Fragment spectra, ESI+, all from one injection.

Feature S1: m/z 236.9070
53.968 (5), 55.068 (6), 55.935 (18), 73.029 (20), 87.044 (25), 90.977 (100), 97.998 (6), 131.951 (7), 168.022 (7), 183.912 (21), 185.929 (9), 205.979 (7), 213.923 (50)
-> Likely inorganic or metal-containing ion. Estimated probability 0.80. Retention 10 s.

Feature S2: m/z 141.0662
81.045 (20, C4H5N2+), 95.060 (11, C5H7N2+), 113.964 (3), 123.056 (100, C6H7N2O+), 124.059 (7), 141.066 (19, precursor)
-> [M+H]+ of C6H8N2O2; best candidate, uncertain: imidazole propionate, O=C(O)CCc1c[nH]cn1. Estimated probability 0.53. Retention 16 s.
Candidates for C6H8N2O2 [M+H]+, with the chance of each: imidazole propionate, O=C(O)CCc1c[nH]cn1 (0.53); 2-(1,2-dihydropyrazin-2-yl)acetic acid, O=C(O)CC1C=NC=CN1 (0.05); other (0.42)

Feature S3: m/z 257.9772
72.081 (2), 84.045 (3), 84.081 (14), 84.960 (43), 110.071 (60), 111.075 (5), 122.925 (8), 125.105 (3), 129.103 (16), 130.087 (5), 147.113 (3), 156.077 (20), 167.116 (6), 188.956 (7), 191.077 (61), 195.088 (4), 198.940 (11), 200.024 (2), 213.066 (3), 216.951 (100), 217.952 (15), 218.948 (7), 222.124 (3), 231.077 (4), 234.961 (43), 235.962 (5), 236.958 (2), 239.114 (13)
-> Likely inorganic or metal-containing ion. Estimated probability 0.80. Retention 13 s.

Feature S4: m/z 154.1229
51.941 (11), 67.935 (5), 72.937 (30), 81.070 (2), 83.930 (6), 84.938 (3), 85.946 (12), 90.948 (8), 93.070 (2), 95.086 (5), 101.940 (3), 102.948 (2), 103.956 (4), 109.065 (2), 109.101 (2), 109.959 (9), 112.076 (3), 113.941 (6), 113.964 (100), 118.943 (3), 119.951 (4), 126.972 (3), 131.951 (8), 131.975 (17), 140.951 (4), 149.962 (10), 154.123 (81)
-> Likely inorganic or metal-containing ion. Estimated probability 0.80. Retention 8 s.

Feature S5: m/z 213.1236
70.065 (100, C4H8N+), 71.069 (4), 110.071 (38), 111.075 (2), 116.071 (29, C5H10NO2+), 156.077 (2), 195.088 (3), 213.124 (40, precursor)
-> Likely formula C10H16N2O3 ([M+H]+, ion C10H17N2O3+). Likely class: Carboxylic acids and derivatives. A better scan would help confirm this. Estimated probability 0.91. Retention 18 s.
Candidates for C10H16N2O3 [M+H]+, with the chance of each: Pro-Pro, O=C(O)C1CCCN1C(=O)C1CCCN1 (0.37); other (0.63)

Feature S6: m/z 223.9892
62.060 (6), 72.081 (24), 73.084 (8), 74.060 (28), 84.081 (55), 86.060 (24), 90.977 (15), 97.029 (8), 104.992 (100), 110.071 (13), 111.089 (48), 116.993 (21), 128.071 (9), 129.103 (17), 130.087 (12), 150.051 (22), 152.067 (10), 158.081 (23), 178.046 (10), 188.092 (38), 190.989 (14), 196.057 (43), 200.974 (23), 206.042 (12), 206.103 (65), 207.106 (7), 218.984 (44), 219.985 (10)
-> Likely inorganic or metal-containing ion. A better scan would help confirm this. Estimated probability 0.74. Retention 13 s.

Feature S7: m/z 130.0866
72.081 (4, C4H10N+), 84.045 (35, C4H6NO+), 84.081 (100, C5H10N+), 85.084 (7), 86.097 (2), 88.953 (3), 130.087 (42, precursor)
-> [M+H]+ of C6H11NO2; best candidate, uncertain: Pipecolic acid, O=C(O)C1CCCCN1. Estimated probability 0.69. Retention 13 s.
Candidates for C6H11NO2 [M+H]+, with the chance of each: Pipecolic acid, O=C(O)C1CCCCN1 (0.69); other (0.31)

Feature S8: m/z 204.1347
60.045 (6, C2H6NO+), 70.065 (12, C4H8N+), 72.081 (23, C4H10N+), 76.040 (7, C2H6NO2+), 84.045 (35, C4H6NO+), 84.081 (25, C5H10N+), 88.039 (8, C3H6NO2+), 90.055 (6, C3H8NO2+), 96.044 (12, C5H6NO+), 98.060 (11, C5H8NO+), 109.029 (4, C6H5O2+), 116.071 (6, C5H10NO2+), 124.040 (17), 126.055 (36, C6H8NO2+), 129.102 (17, C6H13N2O+), 130.050 (14, C5H8NO3+), 130.087 (9, C6H12NO2+), 138.055 (100), 139.059 (8), 144.066 (35, C6H10NO3+), 145.061 (5, C5H9N2O3+), 147.113 (5, C6H15N2O2+), 148.061 (7), 168.066 (11), 170.045 (18), 186.076 (9), 187.072 (11), 204.133 (5, precursor)
-> Likely formula C8H17N3O3 ([M+H]+, ion C8H18N3O3+). A better scan would help confirm this. Estimated probability 0.77. Retention 14 s.

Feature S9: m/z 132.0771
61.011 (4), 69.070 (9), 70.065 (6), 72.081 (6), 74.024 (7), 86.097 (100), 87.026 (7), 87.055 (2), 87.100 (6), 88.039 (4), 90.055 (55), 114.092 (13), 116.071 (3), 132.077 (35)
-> Ion formula C4H10N3O2+; adduct and structure open. Some main peaks are unassigned, so the spectrum may be mixed. Retention 16 s.

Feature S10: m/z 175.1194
60.056 (15), 70.065 (76, C4H8N+), 72.081 (10, C4H10N+), 84.081 (4), 97.076 (2), 112.076 (2), 113.071 (64, C5H9N2O+), 114.055 (11, C5H8NO2+), 115.087 (23, C5H11N2O+), 116.071 (24, C5H10NO2+ from *CCCC(N)C(=O)O), 130.087 (4), 130.098 (6, C5H12N3O+), 141.066 (3), 158.092 (5, C6H12N3O2+), 159.076 (100), 175.119 (17, precursor)
-> [M+H]+ of C6H14N4O2, probably Arginine, NC(N)=NCCCC(N)C(=O)O. Estimated probability 0.88. Retention 14 s.
Candidates for C6H14N4O2 [M+H]+, with the chance of each: Arginine, NC(N)=NCCCC(N)C(=O)O (0.88); other (0.12)

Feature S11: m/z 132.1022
69.070 (9, C5H9+), 70.065 (3), 72.081 (3), 74.024 (3), 86.097 (100, C5H12N+), 87.026 (2), 87.100 (6), 90.055 (24, C3H8NO2+), 114.092 (6, C6H12NO+), 132.102 (2, precursor)
-> Tentatively Leucine, CC(C)CC(N)C(=O)O or a related isomer (C6H13NO2, [M+H]+). Likely class: Carboxylic acids and derivatives. Estimated probability 0.54. Retention 17 s.
Candidates for C6H13NO2 [M+H]+, with the chance of each: Leucine, CC(C)CC(N)C(=O)O (0.54); Isoleucine, CCC(C)C(N)C(=O)O (0.06); other (0.40)

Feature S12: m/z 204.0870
60.045 (18, C2H6NO+), 60.081 (5, C3H10N+), 70.065 (5, C4H8N+), 72.081 (25, C4H10N+), 84.045 (24, C4H6NO+), 84.081 (8, C5H10N+), 85.029 (27, C4H5O2+), 96.044 (9, C5H6NO+), 97.028 (4, C5H5O2+), 98.060 (10, C5H8NO+), 109.029 (4), 116.071 (14, C5H10NO2+), 118.086 (7, C5H12NO2+), 124.040 (4, C6H6NO2+), 126.055 (47, C6H8NO2+), 127.059 (4), 129.102 (6), 130.050 (4, C5H8NO3+), 130.087 (3), 138.055 (100, C7H8NO2+), 139.059 (8), 144.066 (35, C6H10NO3+), 145.050 (3), 159.113 (6), 168.066 (11, C8H10NO3+), 170.045 (4, C7H8NO4+), 186.076 (11, C8H12NO4+), 204.087 (4, precursor)
-> [M+H-H2O]+ of C8H15NO6; best candidate, uncertain: N-acetylglucosamine, CC(=O)NC1C(O)OC(CO)C(O)C1O. Likely class: Organooxygen compounds. Estimated probability 0.55. Retention 16 s.
Candidates, with the chance of each: N-acetylglucosamine, CC(=O)NC1C(O)OC(CO)C(O)C1O as [M+H-H2O]+ (0.55); N-Acetyl-glucopyranosylamine, CC(=O)NC1OC(CO)C(O)C(O)C1O as [M+H-H2O]+ (0.09); CC1=NC2C(O1)OC(CO)C(O)C2O as [M+H]+ (0.03); other (0.33)

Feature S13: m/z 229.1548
58.066 (1, C3H8N+), 60.081 (3, C3H10N+), 70.065 (11, C4H8N+), 72.081 (1, C4H10N+), 87.055 (1, C3H7N2O+), 88.039 (1, C3H6NO2+), 100.076 (1, C5H10NO+), 112.051 (1), 114.055 (1, C5H8NO2+), 114.066 (1), 116.071 (5, C5H10NO2+), 124.076 (2, C7H10NO+), 125.071 (1, C6H9N2O+), 127.033 (1), 142.087 (13, C7H12NO2+), 143.090 (1), 170.081 (1, C8H12NO3+), 171.077 (3, C7H11N2O3+), 195.077 (3), 196.061 (7), 213.087 (2), 229.155 (100, precursor)
-> [M]+ of C11H21N2O3; best candidate, uncertain: Tmap, CC(C(=O)N1CCCC1C(=O)[O-])[N+](C)(C)C. Estimated probability 0.66. Retention 17 s.
Candidates for C11H20N2O3 [M]+, with the chance of each: Tmap, CC(C(=O)N1CCCC1C(=O)[O-])[N+](C)(C)C (0.66); other (0.34)

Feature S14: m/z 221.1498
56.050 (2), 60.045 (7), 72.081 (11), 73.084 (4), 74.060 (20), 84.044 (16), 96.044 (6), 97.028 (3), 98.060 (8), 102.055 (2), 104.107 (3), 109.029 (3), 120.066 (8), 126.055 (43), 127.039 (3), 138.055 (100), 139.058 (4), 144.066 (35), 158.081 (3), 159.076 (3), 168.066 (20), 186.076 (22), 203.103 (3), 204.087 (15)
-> Best ion formula, uncertain: C9H21N2O4+. Some main peaks are unassigned, so the spectrum may be mixed. Retention 15 s.

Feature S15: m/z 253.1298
70.065 (5, C4H8N+), 72.081 (12, C4H10N+), 84.081 (5, C5H10N+), 85.029 (2), 86.097 (4), 98.060 (2), 101.060 (4, C5H9O2+), 110.071 (24, C5H8N3+), 116.071 (5, C5H10NO2+), 118.086 (20, C5H12NO2+), 130.087 (2), 137.046 (100, C5H5N4O+), 138.054 (5), 139.051 (9, C6H7N2O2+), 144.066 (11, C6H10NO3+), 155.043 (2), 156.027 (8), 156.077 (6, C6H10N3O2+), 197.056 (3), 208.064 (3), 234.124 (2), 235.119 (8, C11H15N4O2+), 242.981 (3)
-> Tentatively Histidylproline, NC(Cc1c[nH]cn1)C(=O)N1CCCC1C(=O)O or a related isomer (C11H16N4O3, [M+H]+). Estimated probability 0.58. Retention 19 s.
Candidates for C11H16N4O3 [M+H]+, with the chance of each: Histidylproline, NC(Cc1c[nH]cn1)C(=O)N1CCCC1C(=O)O (0.33); Pro-His, O=C(O)C(Cc1cnc[nH]1)NC(=O)C1CCCN1 (0.09); other (0.58)

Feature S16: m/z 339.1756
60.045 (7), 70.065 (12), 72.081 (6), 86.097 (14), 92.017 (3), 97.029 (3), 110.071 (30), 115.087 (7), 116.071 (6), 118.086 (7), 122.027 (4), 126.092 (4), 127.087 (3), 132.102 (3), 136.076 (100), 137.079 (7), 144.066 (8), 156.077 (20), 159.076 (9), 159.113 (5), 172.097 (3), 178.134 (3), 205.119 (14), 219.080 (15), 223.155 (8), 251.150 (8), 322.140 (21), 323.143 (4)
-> By mass alone: 159.113 C7H15N2O2+, 159.076 C6H11N2O3+, 156.077 C6H10N3O2+, 144.066 C6H10NO3+, 136.076 C8H10NO+, 118.086 C5H12NO2+, 116.071 C5H10NO2+, 115.087 C5H11N2O+, 110.071 C5H8N3+, 86.097 C5H12N+, 72.081 C4H10N+, 70.065 C4H8N+, 60.045 C2H6NO+. Often a marker: 136.076 (tyrosine immonium), 110.071 (histidine immonium); isomers are possible. Retention 20 s.

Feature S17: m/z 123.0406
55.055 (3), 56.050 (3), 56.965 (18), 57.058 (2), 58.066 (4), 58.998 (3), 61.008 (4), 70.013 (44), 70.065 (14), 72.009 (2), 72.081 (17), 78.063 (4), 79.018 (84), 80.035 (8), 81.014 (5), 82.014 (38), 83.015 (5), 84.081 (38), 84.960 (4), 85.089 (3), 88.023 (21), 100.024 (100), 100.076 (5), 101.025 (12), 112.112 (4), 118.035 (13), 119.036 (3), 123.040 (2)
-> Reads as magnesium adduct ion (MgC4H7N2O+). A better scan would help confirm this. Estimated probability 0.85. Retention 13 s.

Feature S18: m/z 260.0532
70.065 (7, C4H8N+), 72.081 (11, C4H10N+), 84.045 (7, C4H6NO+), 84.081 (100, C5H10N+), 85.029 (5, C4H5O2+), 85.084 (5), 86.097 (36, C5H12N+), 87.100 (2), 101.108 (4), 116.071 (4, C5H10NO2+), 126.092 (52, C7H12NO+), 127.087 (2), 127.095 (4), 129.103 (37), 130.050 (21, C5H8NO3+), 130.087 (16, C6H12NO2+), 143.118 (4), 144.102 (9), 147.077 (24), 147.113 (27), 161.129 (7), 189.124 (24), 190.127 (2), 213.124 (3), 216.123 (3), 242.186 (3), 243.170 (8), 244.118 (3)
-> Likely formula C8H15NO6 ([M+K]+, ion C8H15KNO6+). Another ion of the same compound would help confirm this. Estimated probability 0.86. Retention 19 s.

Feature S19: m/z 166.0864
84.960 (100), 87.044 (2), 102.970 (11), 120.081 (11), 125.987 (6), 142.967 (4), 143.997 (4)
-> Ion formula C9H12NO2+; adduct and structure open. Some main peaks are unassigned, so the spectrum may be mixed. Retention 9 s.

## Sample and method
Organism: Homo sapiens
Mass spectrometer: Q Exactive
Study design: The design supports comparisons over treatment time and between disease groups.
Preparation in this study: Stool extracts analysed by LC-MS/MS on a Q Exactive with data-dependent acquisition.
Clinical group: Crohn's disease
Time: week 6
Material: feces
Title: Untargeted Metabolomics Samples UCSD
